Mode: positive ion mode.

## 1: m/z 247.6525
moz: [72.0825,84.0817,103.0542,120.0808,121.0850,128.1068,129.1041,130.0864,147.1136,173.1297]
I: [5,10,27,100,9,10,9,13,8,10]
No annotation. Elutes at 1.6 min.

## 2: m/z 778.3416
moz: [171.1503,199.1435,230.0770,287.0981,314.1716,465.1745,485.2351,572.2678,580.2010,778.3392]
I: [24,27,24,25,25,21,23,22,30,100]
annotation: [null,"C10H19N2O2+",null,null,null,null,null,null,null,"C30H52N9O13S+ precursor"]
Likely formula C30H51N9O13S ([M+H]+, ion C30H52N9O13S+). Confidence 0.79. Elutes at 1.7 min.
Ranked candidates for C30H51N9O13S [M+H]+: CSCCC(NC(=O)CNC(=O)C(CO)NC(=O)CNC(=O)C(CC(N)=O)NC(=O)C(CC(=O)O)NC(=O)C(NC(=O)C(N)C(C)C)C(C)C)C(=O)O (in silico), p=18%; not listed, p=82%

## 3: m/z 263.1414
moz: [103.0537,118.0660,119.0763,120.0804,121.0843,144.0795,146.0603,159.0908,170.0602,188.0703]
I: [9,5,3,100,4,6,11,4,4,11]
Low-mass fragments fit 103.0537 C8H7+. Elutes at 1.7 min.

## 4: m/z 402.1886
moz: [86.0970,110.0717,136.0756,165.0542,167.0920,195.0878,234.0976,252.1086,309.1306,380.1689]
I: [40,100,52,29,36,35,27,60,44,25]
Low-mass fragments fit 136.0756 C8H10NO+, 110.0717 C5H8N3+, 86.0970 C5H12N+. Often a marker: 136.0756 (tyrosine immonium), 110.0717 (histidine immonium), 86.0970 (leucine or isoleucine immonium); isomers are possible. Elutes at 1.8 min.

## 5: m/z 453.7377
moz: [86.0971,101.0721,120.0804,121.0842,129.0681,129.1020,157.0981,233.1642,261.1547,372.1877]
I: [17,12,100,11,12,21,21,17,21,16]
No confident match or formula. Elutes at 1.9 min.

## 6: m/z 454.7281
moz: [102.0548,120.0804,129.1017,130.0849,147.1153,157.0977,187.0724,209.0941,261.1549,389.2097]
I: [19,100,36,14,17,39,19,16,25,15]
Low-mass fragments fit 102.0548 C4H8NO2+. Elutes at 1.9 min.

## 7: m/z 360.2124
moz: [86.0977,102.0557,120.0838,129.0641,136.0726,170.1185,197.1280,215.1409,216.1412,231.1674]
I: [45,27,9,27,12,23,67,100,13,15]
annotation: [null,"C4H8NO2+",null,null,null,null,"C10H17N2O2+","C13H17N3+•",null,null]
Likely formula C16H29N3O6 ([M+H]+, ion C16H30N3O6+). A better scan would help confirm this. Confidence 0.92. Elutes at 2.2 min.

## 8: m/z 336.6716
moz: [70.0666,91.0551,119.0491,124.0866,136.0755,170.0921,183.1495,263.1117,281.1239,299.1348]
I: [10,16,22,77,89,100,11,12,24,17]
Low-mass fragments fit 136.0755 C8H10NO+, 124.0866 C6H10N3+. Often a marker: 136.0755 (tyrosine immonium); isomers are possible. Elutes at 2.3 min.

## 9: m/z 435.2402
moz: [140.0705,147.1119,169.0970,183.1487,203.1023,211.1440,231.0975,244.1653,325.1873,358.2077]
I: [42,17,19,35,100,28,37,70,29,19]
Likely magnesium adduct ion: MgC15H38N3O8Na+. Confidence 0.59. Elutes at 2.3 min.

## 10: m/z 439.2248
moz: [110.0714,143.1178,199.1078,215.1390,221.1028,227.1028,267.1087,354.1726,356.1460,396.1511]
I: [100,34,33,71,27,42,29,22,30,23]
Low-mass fragments fit 143.1178 C7H15N2O+, 110.0714 C5H8N3+. Often a marker: 110.0714 (histidine immonium); isomers are possible. Elutes at 2.3 min.

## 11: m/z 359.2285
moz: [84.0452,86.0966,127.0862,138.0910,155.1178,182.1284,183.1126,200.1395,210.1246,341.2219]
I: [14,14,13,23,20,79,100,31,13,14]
annotation: ["C4H6NO+","C5H12N+","C6H11N2O+","C8H12NO+","C8H15N2O+","C9H16N3O+","C9H15N2O2+","C9H18N3O2+","C12H18O3+•",null]
Tentatively Gln-Val-Leu, CC(C)CC(NC(=O)C(NC(=O)C(N)CCC(N)=O)C(C)C)C(=O)O or a related isomer (C16H30N4O5, [M+H]+). Confidence 0.52. Elutes at 2.3 min.
Ranked candidates for C16H30N4O5 [M+H]+: Gln-Val-Leu, CC(C)CC(NC(=O)C(NC(=O)C(N)CCC(N)=O)C(C)C)C(=O)O, p=37%; Gln-Val-Ile, CCC(C)C(NC(=O)C(NC(=O)C(N)CCC(N)=O)C(C)C)C(=O)O, p=11%; not listed, p=52%

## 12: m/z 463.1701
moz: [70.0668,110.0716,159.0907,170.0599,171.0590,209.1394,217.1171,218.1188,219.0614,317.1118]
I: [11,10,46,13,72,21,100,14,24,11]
Neutral losses: C6H10O4 to 317.1118. Low-mass fragments fit 110.0716 C5H8N3+. Elutes at 2.4 min.

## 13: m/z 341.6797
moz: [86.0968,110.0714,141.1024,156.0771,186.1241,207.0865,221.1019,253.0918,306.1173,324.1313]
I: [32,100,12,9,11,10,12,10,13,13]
Low-mass fragments fit 141.1024 C7H13N2O+, 110.0714 C5H8N3+, 86.0968 C5H12N+. Often a marker: 110.0714 (histidine immonium), 86.0968 (leucine or isoleucine immonium); isomers are possible. Elutes at 2.4 min.

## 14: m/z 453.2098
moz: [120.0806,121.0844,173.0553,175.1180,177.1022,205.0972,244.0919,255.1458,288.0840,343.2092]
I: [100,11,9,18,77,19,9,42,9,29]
Low-mass fragments fit 173.0553 C6H9N2O4+. Elutes at 2.4 min.

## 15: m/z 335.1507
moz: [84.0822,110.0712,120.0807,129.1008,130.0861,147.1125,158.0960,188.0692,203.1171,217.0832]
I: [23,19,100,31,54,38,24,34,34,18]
Low-mass fragments fit 158.0960 C11H12N+, 130.0861 C6H12NO2+, 110.0712 C5H8N3+. Often a marker: 110.0712 (histidine immonium); isomers are possible. Tentative formulas, best first: C19H19N4O2+, score 0.27. Elutes at 2.4 min.

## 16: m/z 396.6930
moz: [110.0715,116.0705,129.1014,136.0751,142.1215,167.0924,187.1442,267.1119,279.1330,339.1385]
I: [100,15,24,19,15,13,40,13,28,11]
Low-mass fragments fit 167.0924 C7H11N4O+, 116.0705 C5H10NO2+, 110.0715 C5H8N3+. Often a marker: 110.0715 (histidine immonium); isomers are possible. Elutes at 2.4 min.

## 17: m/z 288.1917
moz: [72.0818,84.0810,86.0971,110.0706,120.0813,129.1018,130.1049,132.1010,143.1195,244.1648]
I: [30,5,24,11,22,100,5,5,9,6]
annotation: [null,"C5H10N+","C5H12N+","C5H8N3+",null,null,null,"C6H14NO2+",null,"C11H22N3O3+ loss of C2H4O"]
Likely formula C13H25N3O4 ([M+H]+, ion C13H26N3O4+). Confidence 0.88. Elutes at 2.5 min.
Ranked candidates for C13H25N3O4 [M+H]+: Gly-Val-Ile, CCC(C)C(NC(=O)C(NC(=O)CN)C(C)C)C(=O)O, p=9%; Gly-Val-Leu, CC(C)CC(NC(=O)C(NC(=O)CN)C(C)C)C(=O)O, p=7%; not listed, p=84%

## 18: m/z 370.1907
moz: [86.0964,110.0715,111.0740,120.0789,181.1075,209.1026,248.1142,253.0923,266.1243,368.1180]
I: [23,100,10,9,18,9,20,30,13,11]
Low-mass fragments fit 110.0715 C5H8N3+, 86.0964 C5H12N+. Often a marker: 110.0715 (histidine immonium), 86.0964 (leucine or isoleucine immonium); isomers are possible. Tentative formulas, best first: C16H28N5O3S+, score 0.12. Elutes at 2.5 min.

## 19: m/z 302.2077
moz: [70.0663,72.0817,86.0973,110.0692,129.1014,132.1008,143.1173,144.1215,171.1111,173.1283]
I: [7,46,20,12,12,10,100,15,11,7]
annotation: [null,null,"C5H12N+",null,null,null,"C7H15N2O+",null,null,"C8H17N2O2+"]
Likely formula C14H27N3O4 ([M+H]+, ion C14H28N3O4+). A better scan would help confirm this. Confidence 0.92. Elutes at 2.5 min.
Ranked candidates for C14H27N3O4 [M+H]+: Ala-Leu-Val, CC(C)CC(NC(=O)C(C)N)C(=O)NC(C(=O)O)C(C)C, p=11%; Ala-Ile-Val, CCC(C)C(NC(=O)C(C)N)C(=O)NC(C(=O)O)C(C)C, p=10%; Leu-Ala-Val, CC(C)CC(N)C(=O)NC(C)C(=O)NC(C(=O)O)C(C)C, p=3%; not listed, p=76%

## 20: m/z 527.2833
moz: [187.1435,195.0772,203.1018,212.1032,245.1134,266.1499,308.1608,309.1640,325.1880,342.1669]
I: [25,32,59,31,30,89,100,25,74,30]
annotation: ["C9H19N2O2+","C9H11N2O3+","C8H15N2O4+","C9H14N3O3+","C10H17N2O5+","C13H20N3O3+","C15H22N3O4+",null,null,null]
Likely formula C23H38N6O8 ([M+H]+, ion C23H39N6O8+). Confidence 0.90. Elutes at 2.5 min.
Ranked candidates for C23H38N6O8 [M+H]+: CC(C)CC(NC(=O)C1CCCN1C(=O)C(N)CC(N)=O)C(=O)N1CCCC1C(=O)NC(CO)C(=O)O (in silico), p=7%; CCC(C)C(NC(=O)C1CCCN1C(=O)C(N)CC(N)=O)C(=O)N1CCCC1C(=O)NC(CO)C(=O)O (in silico), p=4%; not listed, p=89%

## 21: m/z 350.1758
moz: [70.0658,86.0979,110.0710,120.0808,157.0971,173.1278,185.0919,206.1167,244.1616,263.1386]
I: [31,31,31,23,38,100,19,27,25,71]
Low-mass fragments fit 157.0971 C7H13N2O2+, 110.0710 C5H8N3+. Often a marker: 110.0710 (histidine immonium); isomers are possible. Elutes at 2.5 min.

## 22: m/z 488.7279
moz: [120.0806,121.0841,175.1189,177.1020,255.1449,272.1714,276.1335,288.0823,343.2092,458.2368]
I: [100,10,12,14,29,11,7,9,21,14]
Not annotated. Elutes at 2.5 min.

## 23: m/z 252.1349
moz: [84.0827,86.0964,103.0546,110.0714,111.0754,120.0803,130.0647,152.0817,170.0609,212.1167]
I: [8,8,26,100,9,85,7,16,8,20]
Low-mass fragments fit 152.0817 C7H10N3O+, 130.0647 C9H8N+, 110.0714 C5H8N3+, 103.0546 C8H7+, 86.0964 C5H12N+. Often a marker: 110.0714 (histidine immonium); isomers are possible. Elutes at 2.5 min.

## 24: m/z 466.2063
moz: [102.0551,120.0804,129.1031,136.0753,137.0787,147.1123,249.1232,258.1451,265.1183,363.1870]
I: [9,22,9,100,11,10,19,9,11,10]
Low-mass fragments fit 147.1123 C6H15N2O2+, 136.0753 C8H10NO+, 102.0551 C4H8NO2+. Often a marker: 136.0753 (tyrosine immonium); isomers are possible. Elutes at 2.6 min.

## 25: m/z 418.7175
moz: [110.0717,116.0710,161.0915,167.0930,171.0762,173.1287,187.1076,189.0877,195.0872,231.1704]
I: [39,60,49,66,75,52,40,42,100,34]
Low-mass fragments fit 173.1287 C8H17N2O2+, 171.0762 C7H11N2O3+, 167.0930 C7H11N4O+, 161.0915 C6H13N2O3+, 116.0710 C5H10NO2+, 110.0717 C5H8N3+. Often a marker: 110.0717 (histidine immonium); isomers are possible. Elutes at 2.6 min.

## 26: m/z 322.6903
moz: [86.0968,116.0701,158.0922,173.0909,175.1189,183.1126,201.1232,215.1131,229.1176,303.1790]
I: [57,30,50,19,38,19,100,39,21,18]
Low-mass fragments fit 116.0701 C5H10NO2+, 86.0968 C5H12N+. Often a marker: 86.0968 (leucine or isoleucine immonium); isomers are possible. Elutes at 2.6 min.

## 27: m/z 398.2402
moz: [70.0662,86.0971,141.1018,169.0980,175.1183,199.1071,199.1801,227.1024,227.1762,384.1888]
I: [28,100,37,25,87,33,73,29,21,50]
Low-mass fragments fit 141.1018 C7H13N2O+. Elutes at 2.7 min.

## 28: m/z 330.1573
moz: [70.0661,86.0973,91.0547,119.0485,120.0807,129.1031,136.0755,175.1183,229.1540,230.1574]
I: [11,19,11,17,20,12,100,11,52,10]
Low-mass fragments fit 136.0755 C8H10NO+, 91.0547 C7H7+. Often a marker: 136.0755 (tyrosine immonium); isomers are possible. Elutes at 2.7 min.

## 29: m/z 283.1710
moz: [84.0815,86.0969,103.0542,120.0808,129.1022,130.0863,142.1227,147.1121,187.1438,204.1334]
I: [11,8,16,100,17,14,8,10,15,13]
Low-mass fragments fit 103.0542 C8H7+, 86.0969 C5H12N+. Elutes at 2.7 min.

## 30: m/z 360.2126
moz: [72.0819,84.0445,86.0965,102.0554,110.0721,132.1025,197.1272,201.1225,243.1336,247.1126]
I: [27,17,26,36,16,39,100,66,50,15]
annotation: [null,"C4H6NO+","C5H12N+","C4H8NO2+","C5H8N3+","C6H14NO2+",null,"C9H17N2O3+","C11H19N2O4+",null]
Ion formula C16H30N3O6+; adduct and structure open. Confidence 0.99. Elutes at 2.7 min.

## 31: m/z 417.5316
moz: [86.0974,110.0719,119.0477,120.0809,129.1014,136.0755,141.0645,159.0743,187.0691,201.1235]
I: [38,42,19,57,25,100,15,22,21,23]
Low-mass fragments fit 136.0755 C8H10NO+. Often a marker: 136.0755 (tyrosine immonium); isomers are possible. Elutes at 2.7 min.

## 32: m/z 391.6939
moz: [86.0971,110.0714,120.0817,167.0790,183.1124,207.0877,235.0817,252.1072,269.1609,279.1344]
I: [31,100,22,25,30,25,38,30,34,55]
Low-mass fragments fit 110.0714 C5H8N3+. Often a marker: 110.0714 (histidine immonium); isomers are possible. Elutes at 2.7 min.

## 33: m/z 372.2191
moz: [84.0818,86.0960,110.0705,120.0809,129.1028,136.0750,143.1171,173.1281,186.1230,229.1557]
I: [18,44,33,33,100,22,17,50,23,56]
Low-mass fragments fit 86.0960 C5H12N+. Often a marker: 86.0960 (leucine or isoleucine immonium); isomers are possible. Elutes at 2.7 min.

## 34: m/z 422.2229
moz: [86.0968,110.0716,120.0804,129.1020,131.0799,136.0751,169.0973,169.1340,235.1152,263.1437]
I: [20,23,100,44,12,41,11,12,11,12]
Low-mass fragments fit 169.1340 C9H17N2O+, 169.0973 C8H13N2O2+, 110.0716 C5H8N3+, 86.0968 C5H12N+. Often a marker: 110.0716 (histidine immonium), 86.0968 (leucine or isoleucine immonium); isomers are possible. Elutes at 2.7 min.

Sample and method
Source: Mus musculus
Instrument: impact
Method: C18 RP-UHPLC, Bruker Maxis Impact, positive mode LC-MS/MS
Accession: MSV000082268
